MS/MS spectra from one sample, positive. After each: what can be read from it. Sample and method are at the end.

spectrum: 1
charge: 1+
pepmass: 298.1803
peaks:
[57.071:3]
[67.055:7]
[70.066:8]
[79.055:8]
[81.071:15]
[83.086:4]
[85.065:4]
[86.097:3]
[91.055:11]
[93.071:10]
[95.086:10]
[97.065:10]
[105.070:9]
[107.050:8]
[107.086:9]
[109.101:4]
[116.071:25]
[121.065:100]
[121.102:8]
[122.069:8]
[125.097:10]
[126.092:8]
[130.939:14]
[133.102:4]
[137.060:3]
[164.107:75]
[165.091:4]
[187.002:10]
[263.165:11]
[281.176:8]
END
Ranked ion formulas (unconfirmed): C19H24NO2+ (74% of fragment height). If right, neutral C19H23NO2, [M+H]+. If C19H24NO2+: fragment formulas: 164.107 C10H14NO+, 126.092 C7H12NO+, 125.097 C8H13O+, 121.102 C9H13+, 121.065 C8H9O+, 116.071 C5H10NO2+, 109.101 C8H13+, 107.086 C8H11+, 107.050 C7H7O+, 105.070 C8H9+, 97.065 C6H9O+, 95.086 C7H11+, 93.071 C7H9+, 91.055 C7H7+, 83.086 C6H11+, 81.071 C6H9+, 79.055 C6H7+, 70.066 C4H8N+, 67.055 C5H7+. Elutes at 11.4 min.

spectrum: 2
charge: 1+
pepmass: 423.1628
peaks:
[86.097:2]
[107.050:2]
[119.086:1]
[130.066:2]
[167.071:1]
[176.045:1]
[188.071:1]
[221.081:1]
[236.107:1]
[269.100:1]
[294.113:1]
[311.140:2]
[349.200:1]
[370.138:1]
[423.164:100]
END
Fragments with one fitting formula: 130.066 C9H8N+, 119.086 C9H11+, 107.050 C7H7O+, 86.097 C5H12N+. Commonly read as 130.066 (indole methylene), 86.097 (leucine or isoleucine immonium), though other structures fit. Elutes at 11.4 min.

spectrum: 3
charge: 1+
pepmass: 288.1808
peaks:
[55.055:4]
[60.045:43] = C2H6NO+
[67.055:5] = C5H7+
[69.071:5] = C5H9+
[71.050:6] = C4H7O+
[79.055:7] = C6H7+
[81.071:26] = C6H9+
[83.086:8] = C6H11+
[86.061:19] = C4H8NO+
[88.040:19] = C3H6NO2+
[91.055:3]
[93.070:4]
[95.086:24] = C7H11+
[97.102:5] = C7H13+
[105.070:7] = C8H9+
[106.050:100] = C3H8NO3+
[107.049:7] = C7H7O+
[107.086:9] = C8H11+
[109.065:3]
[119.086:4]
[121.102:5] = C9H13+
[137.133:10] = C10H17+
[147.117:9] = C11H15+
[201.149:26] = C11H21O3+ (loss of C3H5NO2)
[224.164:4]
[242.176:5] = C13H24NO3+ (loss of CH2O2)
[270.171:25] = C14H24NO4+ (loss of H2O)
[271.173:9]
[288.181:25] = C14H26NO5+ precursor
END
C14H26NO5+; most likely C14H25NO5 as [M+H]+. No structure assigned. (p = 0.82). Elutes at 11.4 min.

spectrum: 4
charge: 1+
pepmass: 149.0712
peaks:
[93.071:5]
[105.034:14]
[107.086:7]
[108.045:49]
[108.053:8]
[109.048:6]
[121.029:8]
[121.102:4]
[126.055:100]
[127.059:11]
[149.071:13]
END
Ion formula probably C8H9N2O+. Elutes at 11.4 min.

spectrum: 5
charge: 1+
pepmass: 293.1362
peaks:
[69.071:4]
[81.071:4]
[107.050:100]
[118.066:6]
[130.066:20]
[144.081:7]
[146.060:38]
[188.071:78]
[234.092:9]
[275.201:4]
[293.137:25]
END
Ion formula probably C14H22NaO5+. A better scan would help confirm this. Some main peaks are unassigned, so the spectrum may be mixed. Elutes at 11.3 min.

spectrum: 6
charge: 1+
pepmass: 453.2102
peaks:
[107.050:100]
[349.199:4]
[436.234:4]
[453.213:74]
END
Fragments with one fitting formula: 107.050 C7H7O+. Elutes at 11.3 min.

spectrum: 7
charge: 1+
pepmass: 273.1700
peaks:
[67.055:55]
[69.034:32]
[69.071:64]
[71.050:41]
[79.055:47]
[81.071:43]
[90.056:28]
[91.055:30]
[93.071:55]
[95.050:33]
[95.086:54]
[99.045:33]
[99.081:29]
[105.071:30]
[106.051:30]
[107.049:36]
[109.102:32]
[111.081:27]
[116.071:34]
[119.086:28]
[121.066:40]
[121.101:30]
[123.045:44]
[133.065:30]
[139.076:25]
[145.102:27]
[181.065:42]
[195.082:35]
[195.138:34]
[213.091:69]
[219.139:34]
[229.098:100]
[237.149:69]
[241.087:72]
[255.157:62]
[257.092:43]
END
Mass differences fit 2 H2O to 237.149, 3 H2O to 219.139. Fragments with one fitting formula: 121.101 C9H13+, 111.081 C7H11O+, 109.102 C8H13+, 105.071 C8H9+, 99.045 C5H7O2+, 95.086 C7H11+, 95.050 C6H7O+, 93.071 C7H9+, 91.055 C7H7+, 81.071 C6H9+, 79.055 C6H7+, 71.050 C4H7O+, 69.071 C5H9+. Commonly read as 91.055 (benzyl or tropylium), though other structures fit. Elutes at 11.3 min.

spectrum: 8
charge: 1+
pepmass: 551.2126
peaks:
[55.019:3]
[69.034:4] = C4H5O+
[85.029:7] = C4H5O2+
[97.029:3]
[103.055:4] = C8H7+
[107.050:6] = C7H7O+
[121.065:3]
[129.070:10] = C10H9+
[131.050:7] = C9H7O+
[137.060:28] = C8H9O2+
[149.060:11] = C9H9O2+
[151.076:3]
[157.065:13] = C11H9O+
[161.060:4]
[163.076:7] = C10H11O2+
[167.071:61] = C9H11O3+
[168.074:6]
[175.076:4]
[177.055:26] = C10H9O3+
[181.050:18] = C9H9O4+
[185.060:4] = C12H9O2+
[189.092:14] = C12H13O2+
[209.081:4]
[217.086:9] = C13H13O3+
[219.101:3]
[261.092:4] = C18H13O2+
[321.113:5]
[371.150:100] = C21H23O6+
[372.153:26]
[551.214:19] = C27H35O12+ precursor
END
C27H35O12+; most likely C27H34O12 as [M+H]+. No structure assigned. (p = 0.83). Elutes at 11.4 min.
Possible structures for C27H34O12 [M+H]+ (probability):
- COc1cc(CC2COC(=O)C2Cc2cc(OC)c(O)c(OC)c2)ccc1OC1OC(CO)C(O)C(O)C1O (in silico) (0.06)
- COc1cc(CC2COC(=O)C2Cc2cc(OC)c(OC3OC(CO)C(O)C(O)C3O)c(OC)c2)ccc1O (in silico) (0.04)
- something else (0.90)

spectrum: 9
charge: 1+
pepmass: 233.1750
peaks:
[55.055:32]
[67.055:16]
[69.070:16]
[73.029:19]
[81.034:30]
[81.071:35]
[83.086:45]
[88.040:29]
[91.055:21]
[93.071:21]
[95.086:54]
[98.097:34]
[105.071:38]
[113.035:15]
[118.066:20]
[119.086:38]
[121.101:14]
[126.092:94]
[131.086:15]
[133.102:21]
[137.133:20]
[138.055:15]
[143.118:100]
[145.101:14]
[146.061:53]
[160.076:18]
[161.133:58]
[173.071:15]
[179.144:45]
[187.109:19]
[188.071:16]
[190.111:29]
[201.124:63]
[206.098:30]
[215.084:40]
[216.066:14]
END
C12H25O4+; most likely C12H24O4 as [M+H]+. No structure assigned. Elutes at 11.3 min.

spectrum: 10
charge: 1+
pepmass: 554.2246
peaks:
[62.061:64]
[107.050:100] = C7H7O+
[108.053:8]
[137.060:9] = C8H9O2+
END
Ion formula probably C26H36NO12+. (p = 0.64). Elutes at 11.4 min.

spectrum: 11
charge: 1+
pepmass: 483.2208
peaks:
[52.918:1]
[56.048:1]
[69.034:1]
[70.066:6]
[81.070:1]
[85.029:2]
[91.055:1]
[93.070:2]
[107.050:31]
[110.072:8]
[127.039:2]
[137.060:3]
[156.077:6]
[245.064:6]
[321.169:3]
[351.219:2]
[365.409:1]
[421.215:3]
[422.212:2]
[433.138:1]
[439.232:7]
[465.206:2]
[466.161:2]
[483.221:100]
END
Mass differences fit CO2 to 439.232, C6H10O5 to 321.169. Fragments with one fitting formula: 156.077 C6H10N3O2+, 127.039 C6H7O3+, 110.072 C5H8N3+, 107.050 C7H7O+, 93.070 C7H9+, 85.029 C4H5O2+, 70.066 C4H8N+. Commonly read as 110.072 (histidine immonium), 70.066 (proline immonium), though other structures fit. Ranked ion formulas (unconfirmed): C20H31N6O8+ (75% of fragment height). Elutes at 11.3 min.

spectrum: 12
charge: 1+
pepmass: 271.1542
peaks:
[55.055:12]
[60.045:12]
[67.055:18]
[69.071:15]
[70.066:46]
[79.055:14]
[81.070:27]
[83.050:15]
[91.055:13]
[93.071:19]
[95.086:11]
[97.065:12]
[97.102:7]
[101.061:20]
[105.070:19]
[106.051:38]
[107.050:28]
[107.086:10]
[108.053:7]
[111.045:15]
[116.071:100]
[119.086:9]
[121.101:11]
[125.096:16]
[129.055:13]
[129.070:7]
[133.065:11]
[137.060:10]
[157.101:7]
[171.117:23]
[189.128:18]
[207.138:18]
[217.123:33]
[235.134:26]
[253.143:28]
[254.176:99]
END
Mass differences fit 2 H2O to 235.134, 3 H2O to 217.123, CH2O2 + H2O to 207.138, C6H10O4 to 125.096. Fragments with one fitting formula: 137.060 C8H9O2+, 129.055 C6H9O3+, 125.096 C8H13O+, 121.101 C9H13+, 119.086 C9H11+, 111.045 C6H7O2+, 107.086 C8H11+, 107.050 C7H7O+, 106.051 C3H8NO3+, 105.070 C8H9+, 101.061 C5H9O2+, 97.102 C7H13+, 97.065 C6H9O+, 95.086 C7H11+, 93.071 C7H9+, 91.055 C7H7+, 83.050 C5H7O+, 81.070 C6H9+, 79.055 C6H7+, 69.071 C5H9+, 67.055 C5H7+, 60.045 C2H6NO+. Elutes at 11.3 min.

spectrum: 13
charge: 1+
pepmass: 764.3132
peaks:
[65.039:9] = C5H5+
[107.050:5] = C7H7O+
[110.036:7]
[111.045:27] = C6H7O2+
[125.060:19] = C7H9O2+
[137.061:7] = C8H9O2+
[153.055:100] = C8H9O3+
[154.058:5]
[167.070:21] = C9H11O3+
[175.076:8] = C11H11O2+
[181.050:9] = C9H9O4+
[186.068:11] = C12H10O2+•
[187.076:5] = C12H11O2+
[216.078:10] = C13H12O3+•
[236.085:5]
[247.076:5] = C17H11O2+
[251.107:20] = C17H15O2+
[253.087:10] = C16H13O3+
[276.079:9]
[279.102:11] = C18H15O3+
[283.133:8] = C18H19O3+
[297.113:5] = C18H17O4+
[307.097:46] = C19H15O4+
[308.103:16]
[311.128:8]
[325.108:35] = C19H17O5+
[326.110:10]
[339.123:63] = C20H19O5+
[340.127:15]
[341.139:23] = C20H21O5+
[351.123:12]
[357.134:26]
[369.134:61] = C21H21O6+
[370.138:12]
[371.148:8]
[387.144:21]
END
[M+NH4]+ of C37H46O16; a weak lead is COc1cc(C(O)C(CO)Oc2c(OC)cc(C3Oc4c(OC)cc(C=CCO)cc4C3COC3OC(CO)C(O)C(O)C3O)cc2OC)ccc1O or something close to it. (p = 0.51). Elutes at 11.3 min.

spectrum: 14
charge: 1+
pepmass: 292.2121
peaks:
[55.055:20] = C4H7+
[67.055:67] = C5H7+
[69.071:81] = C5H9+
[71.050:34] = C4H7O+
[79.055:52] = C6H7+
[81.034:55] = C5H5O+
[81.071:88] = C6H9+
[83.050:18] = C5H7O+
[83.086:21] = C6H11+
[85.066:19] = C5H9O+
[87.045:23] = C4H7O2+
[91.055:43] = C7H7+
[93.071:55] = C7H9+
[95.050:38] = C6H7O+
[95.086:59] = C7H11+
[97.065:29] = C6H9O+
[99.045:55] = C5H7O2+
[105.071:41] = C8H9+
[107.050:35] = C7H7O+
[107.086:56] = C8H11+
[109.065:32] = C7H9O+
[109.102:21] = C8H13+
[117.055:32] = C5H9O3+
[119.086:39] = C9H11+
[121.102:34] = C9H13+
[123.081:43] = C8H11O+
[131.050:39] = C9H7O+
[131.086:33] = C10H11+
[133.102:35] = C10H13+
[135.117:21] = C10H15+
[145.102:26] = C11H13+
[147.117:29] = C11H15+
[149.024:18]
[149.097:26] = C10H13O+
[159.117:20] = C12H15+
[275.201:100]
END
Ion formula C14H30NO5+; adduct and structure open. A better scan would help confirm this. (p = 0.93). Elutes at 11.4 min.

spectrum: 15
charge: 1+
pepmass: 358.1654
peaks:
[107.050:4] = C7H7O+
[131.050:4]
[137.060:12] = C8H9O2+
[151.040:9] = C8H7O3+
[152.043:5]
[161.060:4]
[167.070:8] = C9H11O3+
[181.050:6] = C9H9O4+
[197.096:4] = C14H13O+
[225.091:11] = C15H13O2+
[253.086:5]
[255.102:100] = C16H15O3+
[256.106:23]
[300.099:7]
[313.107:20]
[313.144:15]
[327.123:4]
[341.141:11] = C20H21O5+ (loss of NH3)
END
Ion formula probably C20H24NO5+. (p = 0.75). Elutes at 11.4 min.

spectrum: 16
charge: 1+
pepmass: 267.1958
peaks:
[55.055:14] = C4H7+
[67.055:69] = C5H7+
[69.034:16] = C4H5O+
[69.071:25] = C5H9+
[73.029:19] = C3H5O2+
[79.055:25] = C6H7+
[81.071:98] = C6H9+
[83.086:7] = C6H11+
[87.045:32] = C4H7O2+
[89.060:28]
[91.055:18] = C7H7+
[93.071:47] = C7H9+
[95.086:100] = C7H11+
[96.090:8]
[97.065:8] = C6H9O+
[98.985:15]
[101.060:18] = C5H9O2+
[105.070:21] = C8H9+
[107.086:18] = C8H11+
[109.066:7] = C7H9O+
[109.102:54] = C8H13+
[115.039:16] = C5H7O3+
[119.086:29] = C9H11+
[121.066:50] = C8H9O+
[121.101:23] = C9H13+
[123.117:24] = C9H15+
[133.101:16] = C10H13+
[135.117:15] = C10H15+
[136.062:23]
[137.133:15] = C10H17+
[147.117:16] = C11H15+
[148.087:45]
[203.179:19]
[249.186:8] = C16H25O2+ (loss of H2O)
[250.145:13]
[267.196:47] = C16H27O3+ precursor
END
C16H27O3+; most likely C16H26O3 as [M+H]+. No structure assigned. (p = 0.83). Elutes at 11.3 min.

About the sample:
Sample origin: Cyrtopodium glutiniferum
Acquired on: Q Exactive Plus
Preparation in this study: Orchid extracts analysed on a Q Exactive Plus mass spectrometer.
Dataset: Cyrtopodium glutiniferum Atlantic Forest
